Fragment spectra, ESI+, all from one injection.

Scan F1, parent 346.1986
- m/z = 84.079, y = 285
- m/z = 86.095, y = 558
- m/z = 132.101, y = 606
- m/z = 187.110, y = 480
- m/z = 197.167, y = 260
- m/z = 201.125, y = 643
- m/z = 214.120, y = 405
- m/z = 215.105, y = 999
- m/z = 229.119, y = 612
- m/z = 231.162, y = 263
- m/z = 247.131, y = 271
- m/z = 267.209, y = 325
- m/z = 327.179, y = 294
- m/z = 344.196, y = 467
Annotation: By mass alone: 86.095 C5H12N+. Retention 2.4 min.

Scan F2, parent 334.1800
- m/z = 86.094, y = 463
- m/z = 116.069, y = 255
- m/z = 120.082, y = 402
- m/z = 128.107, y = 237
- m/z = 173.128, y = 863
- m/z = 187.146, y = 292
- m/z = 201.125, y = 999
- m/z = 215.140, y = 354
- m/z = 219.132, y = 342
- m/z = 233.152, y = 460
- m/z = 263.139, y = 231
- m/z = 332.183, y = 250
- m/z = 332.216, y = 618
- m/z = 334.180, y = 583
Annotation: By mass alone: 116.069 C5H10NO2+. Retention 2.4 min.

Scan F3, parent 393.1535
- m/z = 86.096, y = 166, id = C5H12N+
- m/z = 116.070, y = 201, id = C5H10NO2+
- m/z = 120.080, y = 170, id = C8H10N+
- m/z = 136.075, y = 124, id = C8H10NO+
- m/z = 216.089, y = 999
- m/z = 217.093, y = 107
- m/z = 240.090, y = 387
- m/z = 241.095, y = 105
- m/z = 245.114, y = 146
- m/z = 246.102, y = 146
- m/z = 277.154, y = 116
- m/z = 300.110, y = 623, id = C14H14N5O3+
- m/z = 391.211, y = 109
- m/z = 393.152, y = 961, id = C16H21N6O6+ (precursor)
Annotation: Best ion formula, uncertain: C16H21N6O6+. This scan alone may not settle the call. Confidence 0.71. Retention 2.3 min.
Structure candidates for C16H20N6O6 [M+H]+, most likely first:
  COC(=O)NC(C(=O)OC)C(O)Cc1c(C)nc2n(C)c3nc[nH]c3c(=O)n12 0.24
  something else 0.76

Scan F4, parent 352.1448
- m/z = 86.095, y = 524, id = C5H12N+
- m/z = 116.071, y = 509, id = C5H10NO2+
- m/z = 120.011, y = 512, id = C3H6NO2S+
- m/z = 120.083, y = 385, id = C5H14NS+
- m/z = 129.104, y = 211
- m/z = 136.077, y = 184, id = C8H10NO+
- m/z = 143.084, y = 191
- m/z = 193.097, y = 232
- m/z = 207.112, y = 260
- m/z = 215.140, y = 144
- m/z = 245.103, y = 432, id = C11H17O6+
- m/z = 263.138, y = 169
- m/z = 350.162, y = 474
- m/z = 352.141, y = 999, id = C14H26NO7S+ (precursor)
Annotation: C14H26NO7S+; most likely C14H25NO7S as [M+H]+. No structure assigned. This scan alone may not settle the call. Confidence 0.70. Retention 2.4 min.

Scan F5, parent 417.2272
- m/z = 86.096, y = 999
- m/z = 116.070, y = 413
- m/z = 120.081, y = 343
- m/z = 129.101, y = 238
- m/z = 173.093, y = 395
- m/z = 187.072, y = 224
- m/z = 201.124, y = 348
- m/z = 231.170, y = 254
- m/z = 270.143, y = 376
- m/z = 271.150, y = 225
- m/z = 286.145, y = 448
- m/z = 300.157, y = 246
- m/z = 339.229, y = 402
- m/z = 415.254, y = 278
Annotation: By mass alone: 116.070 C5H10NO2+, 86.096 C5H12N+. Retention 2.4 min.

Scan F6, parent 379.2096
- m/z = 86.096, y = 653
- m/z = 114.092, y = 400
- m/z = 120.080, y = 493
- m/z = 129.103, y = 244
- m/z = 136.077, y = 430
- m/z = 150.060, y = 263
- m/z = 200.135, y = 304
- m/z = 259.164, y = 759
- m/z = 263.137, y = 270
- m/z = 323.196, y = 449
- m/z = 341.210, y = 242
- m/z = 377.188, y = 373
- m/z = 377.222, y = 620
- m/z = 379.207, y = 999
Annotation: By mass alone: 86.096 C5H12N+. Retention 2.3 min.

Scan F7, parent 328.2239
- m/z = 86.095, y = 126, id = C5H12N+
- m/z = 116.070, y = 185, id = C5H10NO2+
- m/z = 136.077, y = 104, id = C8H10NO+
- m/z = 183.149, y = 42, id = C10H19N2O+
- m/z = 185.166, y = 59, id = C10H21N2O+
- m/z = 197.129, y = 48, id = C10H17N2O2+
- m/z = 211.145, y = 94, id = C11H19N2O2+
- m/z = 213.125, y = 49, id = C10H17N2O3+
- m/z = 213.159, y = 229, id = C11H21N2O2+
- m/z = 215.141, y = 388
- m/z = 216.144, y = 47
- m/z = 229.156, y = 286, id = C11H21N2O3+
- m/z = 326.167, y = 53
- m/z = 328.224, y = 999, id = C16H30N3O4+ (precursor)
Annotation: Tentatively Ile-Pro-Val, CCC(C)C(N)C(=O)N1CCCC1C(=O)NC(C(=O)O)C(C)C or a related isomer (C16H29N3O4, [M+H]+). Confidence 0.51. Retention 2.4 min.
Structure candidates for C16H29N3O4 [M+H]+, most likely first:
  Ile-Pro-Val, CCC(C)C(N)C(=O)N1CCCC1C(=O)NC(C(=O)O)C(C)C 0.14
  Leu-Pro-Val, CC(C)CC(N)C(=O)N1CCCC1C(=O)NC(C(=O)O)C(C)C 0.06
  Leu-Val-Pro, CC(C)CC(N)C(=O)NC(C(=O)N1CCCC1C(=O)O)C(C)C 0.03
  something else 0.77

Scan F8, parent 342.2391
- m/z = 86.095, y = 591, id = C5H12N+
- m/z = 116.071, y = 804, id = C5H10NO2+
- m/z = 120.080, y = 97, id = C8H10N+
- m/z = 129.105, y = 151
- m/z = 199.181, y = 591, id = C11H23N2O+
- m/z = 227.176, y = 999, id = C12H23N2O2+
- m/z = 228.181, y = 86
- m/z = 229.158, y = 220, id = C16H21O+
- m/z = 230.158, y = 98
- m/z = 309.150, y = 90
- m/z = 326.171, y = 171
- m/z = 340.190, y = 104
- m/z = 340.214, y = 109
- m/z = 342.237, y = 187, id = C17H32N3O4+ (precursor)
Annotation: Best ion formula, uncertain: C17H32N3O4+. Confidence 0.70. Retention 2.4 min.
Structure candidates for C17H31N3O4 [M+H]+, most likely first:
  Leu-Ile-Pro, CCC(C)C(NC(=O)C(N)CC(C)C)C(=O)N1CCCC1C(=O)O 0.18
  Ile-Ile-Pro, CCC(C)C(N)C(=O)NC(C(=O)N1CCCC1C(=O)O)C(C)CC 0.17
  Ile-Leu-Pro, CCC(C)C(N)C(=O)NC(CC(C)C)C(=O)N1CCCC1C(=O)O 0.14
  Leu-Leu-Pro, CC(C)CC(N)C(=O)NC(CC(C)C)C(=O)N1CCCC1C(=O)O 0.14
  something else 0.37

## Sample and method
Sample origin: Mus musculus
Acquired on: maXis
Preparation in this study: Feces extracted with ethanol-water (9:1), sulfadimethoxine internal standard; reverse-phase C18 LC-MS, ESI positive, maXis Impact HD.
Sample: material: feces; extract: ethanol-water (9:1); treatment: high-fat diet; method: reverse phase C18, ESI positive, maXis Impact HD; antibiotics: none; time: 6 months; health: NASH, obesity, CD8KO; genotype: Cd8a knockout; strain: C57Bl/6
Data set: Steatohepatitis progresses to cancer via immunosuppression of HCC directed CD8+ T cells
